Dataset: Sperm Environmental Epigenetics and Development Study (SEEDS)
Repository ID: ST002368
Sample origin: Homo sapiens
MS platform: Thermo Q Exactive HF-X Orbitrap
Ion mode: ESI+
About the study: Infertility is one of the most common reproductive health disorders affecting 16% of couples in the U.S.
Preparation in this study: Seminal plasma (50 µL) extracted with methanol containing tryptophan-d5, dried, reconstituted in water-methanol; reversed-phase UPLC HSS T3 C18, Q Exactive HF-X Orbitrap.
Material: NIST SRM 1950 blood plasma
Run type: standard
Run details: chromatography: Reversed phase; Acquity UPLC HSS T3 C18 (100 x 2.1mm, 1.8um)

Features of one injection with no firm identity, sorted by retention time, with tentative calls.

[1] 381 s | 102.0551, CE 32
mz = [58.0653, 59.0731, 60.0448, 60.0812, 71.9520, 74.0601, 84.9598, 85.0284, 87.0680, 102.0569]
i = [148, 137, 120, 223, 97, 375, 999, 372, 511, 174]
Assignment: Ion C4H8NO2+, likely [M+H]+ of C4H7NO2; structure open. The spectrum may be mixed.

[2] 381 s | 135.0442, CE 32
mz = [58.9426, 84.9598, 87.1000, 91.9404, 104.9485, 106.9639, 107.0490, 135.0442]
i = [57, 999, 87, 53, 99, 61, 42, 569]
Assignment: Ion formula probably C8H7O2+. Another ion of the same compound would help confirm this. Some main peaks are unassigned, so the spectrum may be mixed. The spectrum may be mixed.

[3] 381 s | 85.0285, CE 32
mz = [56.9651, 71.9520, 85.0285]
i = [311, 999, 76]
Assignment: Composition C4H5O2+; not identified further. Another ion of the same compound would help confirm this. The spectrum may be mixed.

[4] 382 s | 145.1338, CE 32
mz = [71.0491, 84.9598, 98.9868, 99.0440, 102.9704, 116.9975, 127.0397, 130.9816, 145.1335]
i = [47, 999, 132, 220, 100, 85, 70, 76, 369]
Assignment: Ion formula probably C7H17N2O+. Some main peaks are unassigned, so the spectrum may be mixed. The spectrum may be mixed.

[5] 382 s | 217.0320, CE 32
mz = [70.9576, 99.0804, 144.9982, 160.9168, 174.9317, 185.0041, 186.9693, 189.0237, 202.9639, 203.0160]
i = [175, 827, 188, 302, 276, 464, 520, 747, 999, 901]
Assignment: Ion formula probably C6H10NaO7+. The call may need more than this one scan. The spectrum may be mixed.

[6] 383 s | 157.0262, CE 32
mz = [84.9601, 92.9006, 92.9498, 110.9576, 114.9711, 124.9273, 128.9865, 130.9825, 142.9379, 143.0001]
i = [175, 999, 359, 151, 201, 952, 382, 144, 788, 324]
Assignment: Likely inorganic or metal-containing ion. (p = 0.80) The spectrum may be mixed.

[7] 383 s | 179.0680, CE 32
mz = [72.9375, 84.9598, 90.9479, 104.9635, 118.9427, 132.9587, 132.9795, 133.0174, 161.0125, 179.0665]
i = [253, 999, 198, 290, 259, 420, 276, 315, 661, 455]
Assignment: Ion formula probably C8H12NaO3+. Another ion of the same compound would help confirm this. Some main peaks are unassigned, so the spectrum may be mixed. The spectrum may be mixed.

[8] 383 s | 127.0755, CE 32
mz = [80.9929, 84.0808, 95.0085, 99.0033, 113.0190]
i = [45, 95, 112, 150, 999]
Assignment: Ion formula probably C7H11O2+. Another ion of the same compound would help confirm this. Some main peaks are unassigned, so the spectrum may be mixed. The spectrum may be mixed.

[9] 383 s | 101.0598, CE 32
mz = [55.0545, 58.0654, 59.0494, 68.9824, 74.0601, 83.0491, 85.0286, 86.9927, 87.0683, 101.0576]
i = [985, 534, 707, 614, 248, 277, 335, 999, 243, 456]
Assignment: Composition C5H9O2+; not identified further. The spectrum may be mixed.

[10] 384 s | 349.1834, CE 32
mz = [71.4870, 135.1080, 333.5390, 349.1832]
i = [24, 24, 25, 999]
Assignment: Composition C14H30NaO8+; not identified further. Another ion of the same compound would help confirm this.

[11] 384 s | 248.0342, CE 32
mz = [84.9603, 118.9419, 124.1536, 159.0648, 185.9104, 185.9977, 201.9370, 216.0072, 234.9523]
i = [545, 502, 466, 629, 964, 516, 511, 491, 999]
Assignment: Likely inorganic or metal-containing ion. A better scan would help confirm this. (p = 0.78)

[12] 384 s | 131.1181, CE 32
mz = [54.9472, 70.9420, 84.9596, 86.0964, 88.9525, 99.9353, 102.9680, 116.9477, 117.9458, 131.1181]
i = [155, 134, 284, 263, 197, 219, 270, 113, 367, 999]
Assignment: Likely inorganic or metal-containing ion. (p = 0.80) The spectrum may be mixed.

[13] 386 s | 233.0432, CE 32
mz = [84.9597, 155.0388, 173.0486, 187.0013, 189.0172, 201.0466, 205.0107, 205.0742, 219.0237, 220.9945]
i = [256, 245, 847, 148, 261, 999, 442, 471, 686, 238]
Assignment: No annotation. The spectrum may be mixed.

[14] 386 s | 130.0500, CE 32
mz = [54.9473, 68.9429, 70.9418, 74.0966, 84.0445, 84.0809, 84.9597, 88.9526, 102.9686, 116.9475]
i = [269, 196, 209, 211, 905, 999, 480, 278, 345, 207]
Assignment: Composition C5H8NO3+; not identified further. The spectrum may be mixed.

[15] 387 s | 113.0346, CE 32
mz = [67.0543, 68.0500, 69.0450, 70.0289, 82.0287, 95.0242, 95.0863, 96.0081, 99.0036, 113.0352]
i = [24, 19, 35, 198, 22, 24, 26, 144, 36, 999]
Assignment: Tentatively Uracil, O=c1cc[nH]c(=O)[nH]1 (C4H4N2O2, [M+H]+). (p = 0.65) The spectrum may be mixed.
Structure candidates for C4H4N2O2 [M+H]+, most likely first: Uracil, O=c1cc[nH]c(=O)[nH]1 65% | none of these 35%
Peak formulas, by exact mass: 69.0450 = C3H5N2+ (CO2 lost) | 70.0289 = C3H4NO+ (HNCO lost) | 95.0242 = C4H3N2O+ (H2O lost) | 96.0081 = C4H2NO2+ (NH3 lost) | 113.0352 = precursor

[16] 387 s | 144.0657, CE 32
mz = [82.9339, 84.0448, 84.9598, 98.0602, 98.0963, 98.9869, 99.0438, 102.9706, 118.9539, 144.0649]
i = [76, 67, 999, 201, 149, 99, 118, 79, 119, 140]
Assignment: Ion formula probably C6H10NO3+. The call may need more than this one scan. Some main peaks are unassigned, so the spectrum may be mixed. The spectrum may be mixed.

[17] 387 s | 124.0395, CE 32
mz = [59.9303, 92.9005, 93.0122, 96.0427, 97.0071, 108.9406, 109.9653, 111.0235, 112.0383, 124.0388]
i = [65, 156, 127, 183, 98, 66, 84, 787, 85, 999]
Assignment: Ion formula probably C6H6NO2+. The call may need more than this one scan. The spectrum may be mixed.

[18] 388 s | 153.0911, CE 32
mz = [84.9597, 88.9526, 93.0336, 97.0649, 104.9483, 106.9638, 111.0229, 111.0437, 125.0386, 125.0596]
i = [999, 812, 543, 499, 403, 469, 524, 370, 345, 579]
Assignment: Ion C9H13O2+, likely [M+H]+ of C9H12O2; structure open. Some main peaks are unassigned, so the spectrum may be mixed. The spectrum may be mixed.

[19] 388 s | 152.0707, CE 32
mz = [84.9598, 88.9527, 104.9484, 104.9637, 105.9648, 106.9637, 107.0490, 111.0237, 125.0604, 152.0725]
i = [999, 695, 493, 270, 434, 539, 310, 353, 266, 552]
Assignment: Precursor loses CH3NO to 107.0490. Fragments with one fitting formula: 107.0490 C7H7O+. The spectrum may be mixed.

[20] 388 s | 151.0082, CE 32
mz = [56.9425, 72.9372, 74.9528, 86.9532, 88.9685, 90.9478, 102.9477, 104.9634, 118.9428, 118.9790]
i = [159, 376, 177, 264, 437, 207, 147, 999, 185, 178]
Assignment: Likely inorganic or metal-containing ion. (p = 0.80) The spectrum may be mixed.

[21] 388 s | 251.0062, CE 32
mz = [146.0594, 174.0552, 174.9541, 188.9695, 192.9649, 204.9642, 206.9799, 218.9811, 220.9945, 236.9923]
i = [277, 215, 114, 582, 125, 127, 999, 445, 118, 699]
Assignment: Likely inorganic or metal-containing ion. (p = 0.80) The spectrum may be mixed.

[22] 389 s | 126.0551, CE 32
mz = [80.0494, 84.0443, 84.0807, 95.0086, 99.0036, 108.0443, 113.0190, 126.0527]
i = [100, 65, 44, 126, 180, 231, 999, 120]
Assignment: Ion formula probably C6H8NO2+. Some main peaks are unassigned, so the spectrum may be mixed. The spectrum may be mixed.

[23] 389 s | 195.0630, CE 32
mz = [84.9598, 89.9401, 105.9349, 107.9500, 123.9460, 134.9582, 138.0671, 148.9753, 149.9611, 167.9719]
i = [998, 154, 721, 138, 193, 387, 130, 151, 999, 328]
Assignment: Likely inorganic or metal-containing ion. (p = 0.80) The spectrum may be mixed.

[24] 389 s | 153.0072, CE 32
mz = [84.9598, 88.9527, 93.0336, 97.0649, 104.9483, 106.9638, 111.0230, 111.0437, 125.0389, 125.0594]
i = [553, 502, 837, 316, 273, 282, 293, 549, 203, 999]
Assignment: No annotation. The spectrum may be mixed.

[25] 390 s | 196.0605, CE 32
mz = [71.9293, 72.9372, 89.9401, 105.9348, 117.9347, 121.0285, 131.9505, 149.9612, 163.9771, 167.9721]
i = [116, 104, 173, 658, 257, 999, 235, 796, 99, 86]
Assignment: Composition C9H10NO4+; not identified further. Some main peaks are unassigned, so the spectrum may be mixed. The spectrum may be mixed.

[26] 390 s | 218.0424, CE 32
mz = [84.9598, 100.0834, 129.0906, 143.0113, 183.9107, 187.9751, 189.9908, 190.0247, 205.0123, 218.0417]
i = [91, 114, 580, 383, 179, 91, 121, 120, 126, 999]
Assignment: Composition C9H9NNaO4+; not identified further. Another ion of the same compound would help confirm this.

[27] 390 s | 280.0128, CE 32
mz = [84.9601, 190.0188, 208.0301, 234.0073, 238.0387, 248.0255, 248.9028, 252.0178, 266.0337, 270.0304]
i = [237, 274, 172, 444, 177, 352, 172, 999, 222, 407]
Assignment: Precursor loses CO to 252.0178, CH2O2 to 234.0073.

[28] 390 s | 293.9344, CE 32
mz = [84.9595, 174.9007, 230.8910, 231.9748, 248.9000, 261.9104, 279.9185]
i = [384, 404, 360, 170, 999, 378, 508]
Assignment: Likely inorganic or metal-containing ion. (p = 0.80)

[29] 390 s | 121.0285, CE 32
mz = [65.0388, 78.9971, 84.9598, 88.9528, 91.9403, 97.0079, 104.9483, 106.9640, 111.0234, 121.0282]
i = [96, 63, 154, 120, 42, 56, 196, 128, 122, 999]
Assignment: Composition C7H5O2+; not identified further. Possibly formed in the source. The spectrum may be mixed.

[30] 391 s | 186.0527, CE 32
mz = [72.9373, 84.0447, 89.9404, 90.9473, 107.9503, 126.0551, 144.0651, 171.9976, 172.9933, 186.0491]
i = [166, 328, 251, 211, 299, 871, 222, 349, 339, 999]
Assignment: Fragments with one fitting formula: 84.0447 C4H6NO+. Often a marker: 84.0447 (glutamate or glutamine fragment); isomers are possible.

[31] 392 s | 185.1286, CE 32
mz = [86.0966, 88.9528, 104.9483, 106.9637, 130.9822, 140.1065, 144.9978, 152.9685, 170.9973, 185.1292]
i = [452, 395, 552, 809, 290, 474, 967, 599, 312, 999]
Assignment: Ion formula probably C9H17N2O2+. Another ion of the same compound would help confirm this. Some main peaks are unassigned, so the spectrum may be mixed. The spectrum may be mixed.

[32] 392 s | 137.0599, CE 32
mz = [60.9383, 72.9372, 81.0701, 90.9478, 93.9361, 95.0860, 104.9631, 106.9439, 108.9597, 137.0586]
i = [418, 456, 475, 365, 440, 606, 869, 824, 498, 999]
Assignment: Ion formula probably C8H9O2+. The call may need more than this one scan. Some main peaks are unassigned, so the spectrum may be mixed. The spectrum may be mixed.

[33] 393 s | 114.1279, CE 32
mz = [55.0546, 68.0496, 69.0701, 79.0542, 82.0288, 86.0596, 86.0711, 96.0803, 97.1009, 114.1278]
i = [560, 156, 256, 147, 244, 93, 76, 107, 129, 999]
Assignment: Composition C7H16N+; not identified further.

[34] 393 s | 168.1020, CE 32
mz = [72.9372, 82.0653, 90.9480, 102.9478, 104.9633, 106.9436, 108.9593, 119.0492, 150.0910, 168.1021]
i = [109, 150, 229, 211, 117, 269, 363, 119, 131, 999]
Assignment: Ion C9H14NO2+, likely [M+H]+ of C9H13NO2; structure open. The spectrum may be mixed.
